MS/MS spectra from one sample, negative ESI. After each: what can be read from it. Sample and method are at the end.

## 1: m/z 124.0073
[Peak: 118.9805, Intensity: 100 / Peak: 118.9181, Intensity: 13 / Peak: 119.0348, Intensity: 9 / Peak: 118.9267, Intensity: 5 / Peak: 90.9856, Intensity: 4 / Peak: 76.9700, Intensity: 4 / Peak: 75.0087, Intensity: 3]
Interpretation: Best ion formula, uncertain: C2H6NO3S-. Some main peaks are unassigned, so the spectrum may be mixed.

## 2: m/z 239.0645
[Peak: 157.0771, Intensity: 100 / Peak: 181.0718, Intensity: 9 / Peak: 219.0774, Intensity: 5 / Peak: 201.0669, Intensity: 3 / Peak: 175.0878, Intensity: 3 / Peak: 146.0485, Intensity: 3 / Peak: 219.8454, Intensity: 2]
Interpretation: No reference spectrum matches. Candidate ion formulas, none certain: C14H11N2S- (score 0.15, explains 35%).

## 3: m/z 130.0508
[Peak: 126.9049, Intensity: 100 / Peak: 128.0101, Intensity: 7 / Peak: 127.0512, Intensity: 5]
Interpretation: Ion formula C5H8NO3-; adduct and structure open. Some main peaks are unassigned, so the spectrum may be mixed.

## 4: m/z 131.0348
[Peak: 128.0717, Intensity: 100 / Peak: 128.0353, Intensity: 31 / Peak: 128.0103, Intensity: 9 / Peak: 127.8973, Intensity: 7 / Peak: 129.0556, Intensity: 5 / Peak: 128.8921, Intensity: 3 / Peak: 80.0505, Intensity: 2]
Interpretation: Best ion formula, uncertain: C5H7O4-. Some main peaks are unassigned, so the spectrum may be mixed.

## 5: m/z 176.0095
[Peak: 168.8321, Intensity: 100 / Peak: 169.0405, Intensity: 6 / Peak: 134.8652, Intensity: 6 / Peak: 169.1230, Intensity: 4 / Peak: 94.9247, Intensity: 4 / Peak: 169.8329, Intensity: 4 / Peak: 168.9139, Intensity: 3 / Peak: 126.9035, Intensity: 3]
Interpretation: Reads as inorganic or metal-containing ion.

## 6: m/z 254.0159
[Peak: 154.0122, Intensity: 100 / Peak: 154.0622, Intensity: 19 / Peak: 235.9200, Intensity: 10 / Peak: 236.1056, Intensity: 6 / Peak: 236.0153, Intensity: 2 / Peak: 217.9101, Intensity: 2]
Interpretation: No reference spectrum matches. Candidate ion formulas, none certain: C7H12NO5S2- (score 0.12, explains 44%).

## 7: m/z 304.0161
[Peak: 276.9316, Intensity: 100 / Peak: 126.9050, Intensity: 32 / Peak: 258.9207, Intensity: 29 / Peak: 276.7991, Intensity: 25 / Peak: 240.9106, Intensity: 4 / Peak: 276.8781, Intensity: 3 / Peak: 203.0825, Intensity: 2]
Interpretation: Reads as inorganic or metal-containing ion.

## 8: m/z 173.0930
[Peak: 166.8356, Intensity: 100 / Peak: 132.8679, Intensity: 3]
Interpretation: Best ion formula, uncertain: C7H13N2O3-. Some main peaks are unassigned, so the spectrum may be mixed.

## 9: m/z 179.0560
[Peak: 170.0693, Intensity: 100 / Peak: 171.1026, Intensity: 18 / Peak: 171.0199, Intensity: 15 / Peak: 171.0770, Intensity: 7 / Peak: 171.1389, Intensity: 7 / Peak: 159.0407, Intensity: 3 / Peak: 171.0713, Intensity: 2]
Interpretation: Best ion formula, uncertain: C6H11O6-. Some main peaks are unassigned, so the spectrum may be mixed.

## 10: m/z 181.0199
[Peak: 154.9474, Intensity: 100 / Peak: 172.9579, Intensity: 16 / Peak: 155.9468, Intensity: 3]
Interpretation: Reads as inorganic or metal-containing ion.

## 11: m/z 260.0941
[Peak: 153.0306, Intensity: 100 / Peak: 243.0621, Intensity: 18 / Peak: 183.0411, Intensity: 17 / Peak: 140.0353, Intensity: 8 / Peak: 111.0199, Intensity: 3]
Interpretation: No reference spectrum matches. No confident formula. Low-mass fragments fit 140.0353 C6H6NO3-.

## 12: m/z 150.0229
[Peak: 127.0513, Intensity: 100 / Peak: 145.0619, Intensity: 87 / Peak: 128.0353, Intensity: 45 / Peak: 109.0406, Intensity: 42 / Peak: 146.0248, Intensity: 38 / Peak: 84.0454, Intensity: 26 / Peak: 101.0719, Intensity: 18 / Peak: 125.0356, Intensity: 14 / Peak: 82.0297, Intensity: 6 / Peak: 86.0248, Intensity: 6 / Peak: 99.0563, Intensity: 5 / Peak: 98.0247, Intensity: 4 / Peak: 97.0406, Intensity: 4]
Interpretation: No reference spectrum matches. No confident formula. Low-mass fragments fit 86.0248 C3H4NO2-, 84.0454 C4H6NO-.

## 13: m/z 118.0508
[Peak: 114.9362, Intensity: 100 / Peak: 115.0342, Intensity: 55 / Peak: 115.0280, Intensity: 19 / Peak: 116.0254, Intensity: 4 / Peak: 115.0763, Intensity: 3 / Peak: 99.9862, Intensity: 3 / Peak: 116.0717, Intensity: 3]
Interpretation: Best ion formula, uncertain: C4H8NO3-. Some main peaks are unassigned, so the spectrum may be mixed.

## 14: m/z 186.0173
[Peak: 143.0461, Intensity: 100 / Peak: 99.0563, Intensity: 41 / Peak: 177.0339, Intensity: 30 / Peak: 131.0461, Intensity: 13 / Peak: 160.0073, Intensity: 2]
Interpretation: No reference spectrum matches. No confident formula.

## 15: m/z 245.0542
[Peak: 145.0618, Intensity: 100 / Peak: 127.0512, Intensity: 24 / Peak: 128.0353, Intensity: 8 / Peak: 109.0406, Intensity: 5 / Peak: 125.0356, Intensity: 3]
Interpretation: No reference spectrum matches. Candidate ion formulas, none certain: C5H14N2O7P- (score 0.83, explains 100%). If right, neutral C5H15N2O7P, [M-H]-. Under C5H14N2O7P-: assigned ions: 145.0618 C5H9N2O3-, 128.0353 C5H6NO3-, 127.0512 C5H7N2O2-, 109.0406 C5H5N2O-.

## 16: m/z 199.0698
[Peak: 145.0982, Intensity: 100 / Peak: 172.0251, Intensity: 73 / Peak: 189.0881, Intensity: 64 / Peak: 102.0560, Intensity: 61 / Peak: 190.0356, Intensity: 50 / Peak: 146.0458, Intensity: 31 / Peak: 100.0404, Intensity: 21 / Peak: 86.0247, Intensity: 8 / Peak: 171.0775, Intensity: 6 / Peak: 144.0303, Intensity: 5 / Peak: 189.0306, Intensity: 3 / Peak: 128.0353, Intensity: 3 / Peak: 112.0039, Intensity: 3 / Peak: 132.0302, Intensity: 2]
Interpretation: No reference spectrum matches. No confident formula. Low-mass fragments fit 102.0560 C4H8NO2-, 100.0404 C4H6NO2-, 86.0247 C3H4NO2-.

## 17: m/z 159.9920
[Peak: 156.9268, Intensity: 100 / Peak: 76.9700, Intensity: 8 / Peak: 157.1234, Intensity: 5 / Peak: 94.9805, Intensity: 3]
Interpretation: Reads as inorganic or metal-containing ion.

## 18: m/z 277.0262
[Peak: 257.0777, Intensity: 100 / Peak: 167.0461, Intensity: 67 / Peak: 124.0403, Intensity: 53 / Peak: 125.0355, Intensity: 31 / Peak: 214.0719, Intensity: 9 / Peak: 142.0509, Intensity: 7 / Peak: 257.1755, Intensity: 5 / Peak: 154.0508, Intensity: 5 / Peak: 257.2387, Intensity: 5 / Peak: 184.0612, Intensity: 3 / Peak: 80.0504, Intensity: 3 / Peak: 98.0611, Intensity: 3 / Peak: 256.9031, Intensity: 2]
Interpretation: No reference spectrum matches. No confident formula. Low-mass fragments fit 142.0509 C6H8NO3-, 125.0355 C5H5N2O2-.

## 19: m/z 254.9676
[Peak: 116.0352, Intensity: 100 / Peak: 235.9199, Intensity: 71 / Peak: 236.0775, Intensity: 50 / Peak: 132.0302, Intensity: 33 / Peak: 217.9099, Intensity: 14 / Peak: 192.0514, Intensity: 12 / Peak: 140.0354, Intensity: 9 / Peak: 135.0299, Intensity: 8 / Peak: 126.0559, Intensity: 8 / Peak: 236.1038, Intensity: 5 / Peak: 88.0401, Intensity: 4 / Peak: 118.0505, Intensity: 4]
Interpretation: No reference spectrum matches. No confident formula.
